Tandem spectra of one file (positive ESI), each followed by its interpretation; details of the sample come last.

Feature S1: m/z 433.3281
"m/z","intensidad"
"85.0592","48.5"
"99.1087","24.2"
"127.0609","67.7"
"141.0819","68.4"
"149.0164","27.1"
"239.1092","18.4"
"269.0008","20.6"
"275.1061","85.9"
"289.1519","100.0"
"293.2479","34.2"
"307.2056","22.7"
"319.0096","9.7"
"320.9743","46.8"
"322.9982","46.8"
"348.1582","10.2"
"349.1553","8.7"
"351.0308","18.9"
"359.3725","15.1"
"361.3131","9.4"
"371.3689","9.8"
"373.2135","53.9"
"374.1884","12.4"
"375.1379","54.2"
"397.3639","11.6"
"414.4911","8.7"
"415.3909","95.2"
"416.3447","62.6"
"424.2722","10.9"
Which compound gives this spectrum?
Ion formula probably C27H45O4+. Much of the strong signal is not assigned to this ion. Retention 78.4 min.

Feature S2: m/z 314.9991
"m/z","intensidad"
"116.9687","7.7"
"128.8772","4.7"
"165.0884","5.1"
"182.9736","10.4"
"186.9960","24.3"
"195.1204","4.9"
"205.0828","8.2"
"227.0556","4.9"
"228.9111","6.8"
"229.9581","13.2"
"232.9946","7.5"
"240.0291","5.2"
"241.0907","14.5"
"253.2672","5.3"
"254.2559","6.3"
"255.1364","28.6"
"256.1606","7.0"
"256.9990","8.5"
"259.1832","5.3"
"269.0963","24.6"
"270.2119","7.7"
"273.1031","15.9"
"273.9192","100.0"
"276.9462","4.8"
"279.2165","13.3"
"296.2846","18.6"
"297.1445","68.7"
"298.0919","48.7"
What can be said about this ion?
Likely inorganic or metal-containing ion. This scan alone may not settle the call. Retention 78.4 min.

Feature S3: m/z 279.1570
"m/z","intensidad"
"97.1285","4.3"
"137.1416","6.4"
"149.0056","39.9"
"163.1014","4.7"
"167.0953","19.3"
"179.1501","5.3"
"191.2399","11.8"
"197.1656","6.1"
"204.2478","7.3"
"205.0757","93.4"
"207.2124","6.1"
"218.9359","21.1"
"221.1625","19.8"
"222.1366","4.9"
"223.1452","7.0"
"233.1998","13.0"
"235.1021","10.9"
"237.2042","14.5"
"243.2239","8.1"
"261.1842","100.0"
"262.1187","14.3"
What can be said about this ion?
The ion is C16H23O4+. This scan alone may not settle the call. Much of the strong signal is not assigned to this ion. Retention 78.5 min.

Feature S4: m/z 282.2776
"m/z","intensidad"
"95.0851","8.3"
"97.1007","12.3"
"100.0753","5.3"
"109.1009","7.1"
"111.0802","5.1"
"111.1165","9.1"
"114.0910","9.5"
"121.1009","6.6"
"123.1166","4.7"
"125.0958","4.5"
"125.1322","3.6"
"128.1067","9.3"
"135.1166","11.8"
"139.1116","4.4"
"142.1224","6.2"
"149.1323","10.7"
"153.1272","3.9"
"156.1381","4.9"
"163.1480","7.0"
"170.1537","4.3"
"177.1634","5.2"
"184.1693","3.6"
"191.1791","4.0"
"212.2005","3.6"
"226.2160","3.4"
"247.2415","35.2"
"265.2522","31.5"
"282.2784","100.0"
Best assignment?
A weak lead: FA 18:1 amide, C18H35NO, [M+H]+. Retention 78.5 min.
Fragment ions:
95.0851 C7H11+
97.1007 C7H13+
100.0753 C5H10NO+
109.1009 C8H13+
111.0802 C7H11O+
111.1165 C8H15+
114.0910 C6H12NO+
121.1009 C9H13+
123.1166 C9H15+
125.0958 C8H13O+
125.1322 C9H17+
128.1067 C7H14NO+
135.1166 C10H15+
139.1116 C9H15O+
142.1224 C8H16NO+
149.1323 C11H17+
153.1272 C10H17O+
156.1381 C9H18NO+
170.1537 C10H20NO+
184.1693 C11H22NO+
212.2005 C13H26NO+
226.2160 C14H28NO+
247.2415 C18H31+
265.2522 C18H33O+
282.2784 C18H36NO+ precursor

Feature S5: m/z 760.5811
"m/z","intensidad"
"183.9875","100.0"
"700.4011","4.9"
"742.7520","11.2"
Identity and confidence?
The ion is C42H83NO8P+. This scan alone may not settle the call. Retention 78.5 min.

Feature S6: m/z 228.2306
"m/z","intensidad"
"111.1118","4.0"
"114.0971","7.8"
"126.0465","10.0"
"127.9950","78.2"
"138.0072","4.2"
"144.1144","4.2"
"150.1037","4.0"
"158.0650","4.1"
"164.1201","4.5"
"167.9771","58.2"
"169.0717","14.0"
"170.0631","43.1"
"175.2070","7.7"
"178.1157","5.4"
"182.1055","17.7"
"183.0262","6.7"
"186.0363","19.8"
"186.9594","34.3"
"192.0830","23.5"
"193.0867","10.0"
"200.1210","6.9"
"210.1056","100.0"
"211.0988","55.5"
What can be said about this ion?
Ion formula probably C14H30NO+. This scan alone may not settle the call. Much of the strong signal is not assigned to this ion. Retention 78.6 min.

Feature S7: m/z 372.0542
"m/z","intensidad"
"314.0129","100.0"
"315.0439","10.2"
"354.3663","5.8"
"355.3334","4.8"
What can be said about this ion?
Likely inorganic or metal-containing ion. This scan alone may not settle the call. Retention 78.6 min.

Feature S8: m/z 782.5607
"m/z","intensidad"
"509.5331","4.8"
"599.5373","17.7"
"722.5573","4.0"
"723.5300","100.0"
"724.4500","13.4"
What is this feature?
Lipid PC 34:1 (C42H82NO8P, [M+Na]+); chains and positions are not fixed. This scan alone may not settle the call. Retention 78.7 min.

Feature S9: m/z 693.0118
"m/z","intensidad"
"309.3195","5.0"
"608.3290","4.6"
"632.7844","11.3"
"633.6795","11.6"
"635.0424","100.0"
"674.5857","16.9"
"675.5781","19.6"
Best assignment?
Likely inorganic or metal-containing ion. This scan alone may not settle the call. Retention 78.7 min.

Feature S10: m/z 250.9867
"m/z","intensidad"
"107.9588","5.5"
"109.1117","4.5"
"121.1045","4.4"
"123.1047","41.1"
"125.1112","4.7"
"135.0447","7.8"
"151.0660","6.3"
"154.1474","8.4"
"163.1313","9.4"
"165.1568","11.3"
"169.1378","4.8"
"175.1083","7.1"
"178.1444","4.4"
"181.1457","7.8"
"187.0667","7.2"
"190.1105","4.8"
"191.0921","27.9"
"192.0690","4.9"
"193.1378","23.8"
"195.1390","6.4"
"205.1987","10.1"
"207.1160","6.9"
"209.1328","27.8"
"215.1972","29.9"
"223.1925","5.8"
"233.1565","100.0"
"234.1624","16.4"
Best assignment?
Likely inorganic or metal-containing ion. This scan alone may not settle the call. Retention 78.9 min.

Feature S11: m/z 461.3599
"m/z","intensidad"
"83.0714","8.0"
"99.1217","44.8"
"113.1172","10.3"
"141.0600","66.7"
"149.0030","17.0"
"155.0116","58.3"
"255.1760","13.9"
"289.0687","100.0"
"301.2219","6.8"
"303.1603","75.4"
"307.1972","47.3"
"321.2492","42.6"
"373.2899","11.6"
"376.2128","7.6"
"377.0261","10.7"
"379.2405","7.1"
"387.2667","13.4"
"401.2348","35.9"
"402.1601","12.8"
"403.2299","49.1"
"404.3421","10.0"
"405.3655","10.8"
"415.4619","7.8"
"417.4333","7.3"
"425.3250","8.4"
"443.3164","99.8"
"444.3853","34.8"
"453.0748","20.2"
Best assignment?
Ion formula probably C29H49O4+. This scan alone may not settle the call. Much of the strong signal is not assigned to this ion. Retention 78.9 min.

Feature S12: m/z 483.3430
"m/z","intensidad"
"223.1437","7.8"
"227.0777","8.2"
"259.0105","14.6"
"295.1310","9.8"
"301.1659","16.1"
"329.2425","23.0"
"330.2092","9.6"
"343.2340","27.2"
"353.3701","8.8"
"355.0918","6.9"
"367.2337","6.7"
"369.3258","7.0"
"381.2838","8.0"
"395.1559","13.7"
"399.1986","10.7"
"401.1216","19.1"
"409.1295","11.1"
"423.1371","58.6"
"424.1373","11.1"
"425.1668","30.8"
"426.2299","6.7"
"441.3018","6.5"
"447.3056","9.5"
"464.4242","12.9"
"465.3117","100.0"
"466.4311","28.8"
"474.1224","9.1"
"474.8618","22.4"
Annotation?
Ion formula probably C29H48NaO4+. This scan alone may not settle the call. Retention 79.0 min.

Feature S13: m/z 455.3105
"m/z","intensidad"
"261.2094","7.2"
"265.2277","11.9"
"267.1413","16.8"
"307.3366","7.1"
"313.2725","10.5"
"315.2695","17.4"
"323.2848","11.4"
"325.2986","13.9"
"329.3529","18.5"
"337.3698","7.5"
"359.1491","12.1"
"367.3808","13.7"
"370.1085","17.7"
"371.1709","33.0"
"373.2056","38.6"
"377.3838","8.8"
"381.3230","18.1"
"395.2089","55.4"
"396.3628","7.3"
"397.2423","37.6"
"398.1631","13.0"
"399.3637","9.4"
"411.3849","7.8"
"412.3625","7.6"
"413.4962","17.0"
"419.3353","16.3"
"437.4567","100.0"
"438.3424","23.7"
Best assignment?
Ion formula probably C27H44NaO4+. Another ion of the same compound would help confirm this. Retention 79.0 min.

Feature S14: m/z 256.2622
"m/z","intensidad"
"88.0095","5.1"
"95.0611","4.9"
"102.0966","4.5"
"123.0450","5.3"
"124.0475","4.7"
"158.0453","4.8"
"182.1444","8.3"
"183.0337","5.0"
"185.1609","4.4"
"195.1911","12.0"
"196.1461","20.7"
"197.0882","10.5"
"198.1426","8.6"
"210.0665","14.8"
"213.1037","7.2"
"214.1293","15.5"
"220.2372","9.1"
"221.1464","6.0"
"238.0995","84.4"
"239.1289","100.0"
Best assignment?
Ion formula probably C16H34NO+. This scan alone may not settle the call. Much of the strong signal is not assigned to this ion. Retention 79.1 min.

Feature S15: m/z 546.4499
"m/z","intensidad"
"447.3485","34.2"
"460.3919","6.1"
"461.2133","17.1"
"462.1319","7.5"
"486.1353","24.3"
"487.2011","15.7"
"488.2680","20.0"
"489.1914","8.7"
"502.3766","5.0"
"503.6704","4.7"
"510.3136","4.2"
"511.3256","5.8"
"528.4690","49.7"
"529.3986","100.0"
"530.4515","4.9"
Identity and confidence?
Ion formula probably C34H60NO4+. This scan alone may not settle the call. Retention 79.2 min.

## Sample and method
Species: Homo sapiens
Mass spectrometer: LTQ Orbitrap Velos
Sample metadata: method: lipidomics, positive mode; material: Calu-3 2B4 cells; time: 24 hours; treatment: mock infection
Title: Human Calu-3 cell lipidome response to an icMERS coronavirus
